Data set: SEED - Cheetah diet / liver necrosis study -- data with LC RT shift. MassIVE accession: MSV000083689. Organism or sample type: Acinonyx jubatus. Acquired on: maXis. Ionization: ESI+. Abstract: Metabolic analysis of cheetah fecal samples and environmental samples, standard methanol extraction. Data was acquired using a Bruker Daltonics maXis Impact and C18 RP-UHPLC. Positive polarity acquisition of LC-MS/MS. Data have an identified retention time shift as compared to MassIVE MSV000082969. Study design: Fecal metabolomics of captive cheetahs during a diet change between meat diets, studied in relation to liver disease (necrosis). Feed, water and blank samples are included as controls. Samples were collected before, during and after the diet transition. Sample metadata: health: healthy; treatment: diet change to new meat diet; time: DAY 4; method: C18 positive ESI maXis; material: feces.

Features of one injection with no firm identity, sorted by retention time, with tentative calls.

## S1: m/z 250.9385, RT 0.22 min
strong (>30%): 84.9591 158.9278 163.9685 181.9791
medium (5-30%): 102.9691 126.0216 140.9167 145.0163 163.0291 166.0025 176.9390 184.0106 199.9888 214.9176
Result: Reads as inorganic or metal-containing ion.

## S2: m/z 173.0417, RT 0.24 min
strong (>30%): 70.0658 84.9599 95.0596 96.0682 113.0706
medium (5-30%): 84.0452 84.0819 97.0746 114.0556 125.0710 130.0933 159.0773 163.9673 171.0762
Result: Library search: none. No formula scored well.

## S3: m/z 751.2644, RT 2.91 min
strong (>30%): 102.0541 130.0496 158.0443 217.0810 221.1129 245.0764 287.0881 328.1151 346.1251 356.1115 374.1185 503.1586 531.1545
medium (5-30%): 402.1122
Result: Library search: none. No formula scored well. Fragments with one fitting formula: 158.0443 C6H8NO4+, 130.0496 C5H8NO3+, 102.0541 C4H8NO2+.

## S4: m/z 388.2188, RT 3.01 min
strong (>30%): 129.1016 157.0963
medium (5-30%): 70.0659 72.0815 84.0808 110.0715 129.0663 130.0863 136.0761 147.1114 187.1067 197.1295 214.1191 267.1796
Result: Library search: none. No formula scored well. Fragments with one fitting formula: 130.0863 C6H12NO2+, 129.1016 C6H13N2O+, 84.0808 C5H10N+.

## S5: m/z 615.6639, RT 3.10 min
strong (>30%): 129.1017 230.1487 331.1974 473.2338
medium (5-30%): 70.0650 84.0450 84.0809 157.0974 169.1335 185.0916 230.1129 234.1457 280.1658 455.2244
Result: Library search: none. No formula scored well. Fragments with one fitting formula: 169.1335 C9H17N2O+, 129.1017 C6H13N2O+, 84.0809 C5H10N+, 70.0650 C4H8N+. Possible markers: 84.0809 (lysine or pipecolate immonium), 70.0650 (proline immonium).

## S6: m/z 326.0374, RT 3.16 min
strong (>30%): 233.0362 246.0437 [C10H8N5OS+] 261.0302 [C10H7N5O2S+•] 279.9945 [C9H6N5O2S2+] 295.0176 [C10H9N5O2S2+•] 308.0262 [C11H10N5O2S2+]
medium (5-30%): 232.0281 [C9H6N5OS+] 234.0419 260.0225 [C10H6N5O2S+] 264.0010 265.0092 279.0239 [C10H9N5OS2+•] 280.9991 326.0347 [precursor]
Result: [M+H]+ of C11H11N5O3S2, probably Urothion, CSc1c(C(O)CO)sc2nc3nc(N)[nH]c(=O)c3nc12.
Possible structures for C11H11N5O3S2 [M+H]+ (probability): Urothion, CSc1c(C(O)CO)sc2nc3nc(N)[nH]c(=O)c3nc12 (78%) | other (22%)

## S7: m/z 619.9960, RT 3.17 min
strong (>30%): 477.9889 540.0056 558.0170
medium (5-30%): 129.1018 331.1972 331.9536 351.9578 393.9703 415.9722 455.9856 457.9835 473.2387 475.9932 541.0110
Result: Reads as inorganic or metal-containing ion.

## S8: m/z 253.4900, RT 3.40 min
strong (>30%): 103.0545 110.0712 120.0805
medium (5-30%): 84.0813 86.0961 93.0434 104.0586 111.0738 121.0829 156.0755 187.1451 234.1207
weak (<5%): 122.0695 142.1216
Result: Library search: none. No formula scored well.

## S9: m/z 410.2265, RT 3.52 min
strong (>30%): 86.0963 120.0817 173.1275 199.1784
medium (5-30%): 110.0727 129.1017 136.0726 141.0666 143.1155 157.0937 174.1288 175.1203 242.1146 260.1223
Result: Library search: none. No formula scored well. Fragments with one fitting formula: 129.1017 C6H13N2O+, 86.0963 C5H12N+. Possible markers: 86.0963 (leucine or isoleucine immonium).

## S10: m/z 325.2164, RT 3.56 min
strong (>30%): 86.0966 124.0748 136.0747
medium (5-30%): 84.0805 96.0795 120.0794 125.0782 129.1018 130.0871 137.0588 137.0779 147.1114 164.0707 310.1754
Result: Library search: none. No formula scored well. Fragments with one fitting formula: 86.0966 C5H12N+, 84.0805 C5H10N+. Possible markers: 86.0966 (leucine or isoleucine immonium), 84.0805 (lysine or pipecolate immonium).

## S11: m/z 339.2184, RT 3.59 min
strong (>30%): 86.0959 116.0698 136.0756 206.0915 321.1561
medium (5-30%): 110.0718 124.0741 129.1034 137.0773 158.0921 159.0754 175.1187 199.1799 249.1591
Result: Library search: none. No formula scored well. Fragments with one fitting formula: 136.0756 C8H10NO+, 116.0698 C5H10NO2+, 86.0959 C5H12N+. Possible markers: 136.0756 (tyrosine immonium), 86.0959 (leucine or isoleucine immonium).

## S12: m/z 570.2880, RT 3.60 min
strong (>30%): 162.0536 [C9H8NO2+] 275.1386
medium (5-30%): 86.0956 [C5H12N+] 116.0690 129.1011 [C6H13N2O+] 134.0587 [C8H8NO+] 136.0755 [C8H10NO+] 163.0572 215.1394 [C13H20NaO+] 225.1564 [C10H22N2NaO2+] 245.1839 247.1412 [C12H20N2NaO2+] 271.1659 [C16H24NaO2+] 276.1391
Result: Tentative composition C27H41N5NaO7+. This ion alone may not settle the call.

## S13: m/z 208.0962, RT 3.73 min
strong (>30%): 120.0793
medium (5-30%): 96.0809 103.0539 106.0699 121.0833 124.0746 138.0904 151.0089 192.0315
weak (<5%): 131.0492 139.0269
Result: Ion formula C11H14NO3+; adduct and structure open. A better scan would help confirm this.

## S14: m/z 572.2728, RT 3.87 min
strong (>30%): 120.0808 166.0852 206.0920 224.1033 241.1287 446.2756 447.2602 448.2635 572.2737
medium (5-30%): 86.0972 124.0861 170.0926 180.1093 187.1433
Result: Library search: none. No formula scored well. Fragments with one fitting formula: 124.0861 C6H10N3+, 120.0808 C8H10N+. Possible markers: 120.0808 (phenylalanine immonium).

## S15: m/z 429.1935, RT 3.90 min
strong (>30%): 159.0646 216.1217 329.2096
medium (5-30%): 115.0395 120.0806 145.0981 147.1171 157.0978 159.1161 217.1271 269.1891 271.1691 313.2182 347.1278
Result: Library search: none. No formula scored well. Fragments with one fitting formula: 159.1161 C12H15+, 147.1171 C11H15+, 120.0806 C8H10N+. Possible markers: 120.0806 (phenylalanine immonium).

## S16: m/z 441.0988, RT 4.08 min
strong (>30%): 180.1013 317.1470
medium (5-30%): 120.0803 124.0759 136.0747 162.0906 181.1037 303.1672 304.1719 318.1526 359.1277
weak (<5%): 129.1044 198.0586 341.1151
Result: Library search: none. Ranked ion formulas (unconfirmed): C15H25N2O9S2+, score 0.22. Fragments with one fitting formula: 124.0759 C7H10NO+, 120.0803 C8H10N+.

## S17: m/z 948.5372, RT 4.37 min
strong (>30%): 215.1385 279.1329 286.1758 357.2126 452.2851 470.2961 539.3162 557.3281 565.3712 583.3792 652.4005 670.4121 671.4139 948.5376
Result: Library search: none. No formula scored well.

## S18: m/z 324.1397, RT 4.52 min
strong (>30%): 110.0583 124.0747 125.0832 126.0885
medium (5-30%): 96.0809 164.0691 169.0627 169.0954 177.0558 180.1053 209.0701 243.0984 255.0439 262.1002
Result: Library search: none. No formula scored well. Fragments with one fitting formula: 96.0809 C6H10N+.

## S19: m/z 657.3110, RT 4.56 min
strong (>30%): 193.1331 [C11H17N2O+] 236.0911 [C12H14NO4+] 280.0811 [C13H14NO6+] 282.0962 [C13H16NO6+] 333.1454 [C20H19N3O2+•] 345.1435 [C18H21N2O5+] 456.2112 [C24H30N3O6+] 516.2304 [C26H34N3O8+] 639.2996 [C33H43N4O9+]
medium (5-30%): 206.0797 [C11H12NO3+] 438.2011 [C24H28N3O5+] 457.2059 640.3066 [C33H44N4O9+•] 657.3088 [precursor]
Result: Tentative composition C33H45N4O10+. This ion alone may not settle the call.

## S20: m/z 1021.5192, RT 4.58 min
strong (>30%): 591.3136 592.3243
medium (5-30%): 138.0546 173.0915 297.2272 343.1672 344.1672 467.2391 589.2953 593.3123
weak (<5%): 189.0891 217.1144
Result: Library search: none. No formula scored well. Fragments with one fitting formula: 173.0915 C7H13N2O3+, 138.0546 C7H8NO2+.

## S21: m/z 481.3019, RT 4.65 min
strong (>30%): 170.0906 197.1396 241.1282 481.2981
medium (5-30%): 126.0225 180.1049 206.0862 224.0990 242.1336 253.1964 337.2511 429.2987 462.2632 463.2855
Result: Ion formula C24H41N4O6+; adduct and structure open. A better scan would help confirm this.

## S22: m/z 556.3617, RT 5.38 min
strong (>30%): 120.0801 [C8H10N+] 165.0903 [C10H13O2+] 166.0858 [C9H12NO2+] 319.2401 [C24H31+] 337.2508 [C24H33O+] 338.2530 [C16H36NO6+] 414.2404 [C25H34O5+•] 502.3309 [C33H44NO3+]
medium (5-30%): 142.9383 227.1415 [C16H19O+] 245.0488 503.3344 512.2100 530.2213
Result: Likely Phe-CA, CC(CCC(=O)NC(Cc1ccccc1)C(=O)O)C1CCC2C3C(O)CC4CC(O)CCC4(C)C3CC(O)C12C or a close isomer (C33H49NO6, [M+H]+).
Possible structures for C33H49NO6 [M+H]+ (probability): Phe-CA, CC(CCC(=O)NC(Cc1ccccc1)C(=O)O)C1CCC2C3C(O)CC4CC(O)CCC4(C)C3CC(O)C12C (40%) | other (60%)

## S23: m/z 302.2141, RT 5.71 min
strong (>30%): 95.0845 [C7H11+] 180.1013
medium (5-30%): 81.0697 [C6H9+] 109.1004 [C8H13+] 119.0845 [C9H11+] 121.0894 123.1172 [C9H15+] 124.0748 [C7H10NO+] 133.1003 [C10H13+] 138.0918 [C8H12NO+] 147.1171 [C11H15+] 165.1625 [C12H21+] 181.1030 189.1640 [C14H21+]
Result: Tentative composition C16H32NO2S+. A better scan would help confirm this.

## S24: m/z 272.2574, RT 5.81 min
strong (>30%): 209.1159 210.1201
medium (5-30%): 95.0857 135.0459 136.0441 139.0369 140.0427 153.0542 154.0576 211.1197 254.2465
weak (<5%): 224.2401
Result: Tentative composition C16H34NO2+. A better scan would help confirm this. Much of the strong signal is not assigned to this ion.

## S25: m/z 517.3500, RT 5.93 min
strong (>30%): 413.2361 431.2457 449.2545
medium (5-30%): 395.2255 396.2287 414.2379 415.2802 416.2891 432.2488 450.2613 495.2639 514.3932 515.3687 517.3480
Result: Tentative composition C29H50NaO6+. Much of the strong signal is not assigned to this ion.

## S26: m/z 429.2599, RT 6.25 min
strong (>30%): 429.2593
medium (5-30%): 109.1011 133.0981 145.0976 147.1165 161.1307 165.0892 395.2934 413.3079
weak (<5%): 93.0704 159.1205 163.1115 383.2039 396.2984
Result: Tentative composition C24H38NaO5+. This ion alone may not settle the call.

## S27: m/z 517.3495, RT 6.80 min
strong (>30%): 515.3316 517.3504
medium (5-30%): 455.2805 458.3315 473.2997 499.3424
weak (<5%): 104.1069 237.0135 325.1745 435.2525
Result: Tentative composition C29H50NaO6+. A better scan would help confirm this.

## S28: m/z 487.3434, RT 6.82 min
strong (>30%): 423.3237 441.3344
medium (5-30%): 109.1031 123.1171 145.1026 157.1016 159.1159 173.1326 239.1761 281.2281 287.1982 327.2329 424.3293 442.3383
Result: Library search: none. No formula scored well. Fragments with one fitting formula: 173.1326 C13H17+, 159.1159 C12H15+, 123.1171 C9H15+.

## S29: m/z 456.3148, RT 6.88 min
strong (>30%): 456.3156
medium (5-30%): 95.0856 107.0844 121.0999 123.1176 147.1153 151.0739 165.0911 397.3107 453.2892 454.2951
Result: Tentative composition C27H44NaO4+. What was isolated is the M+1 isotope of that ion.
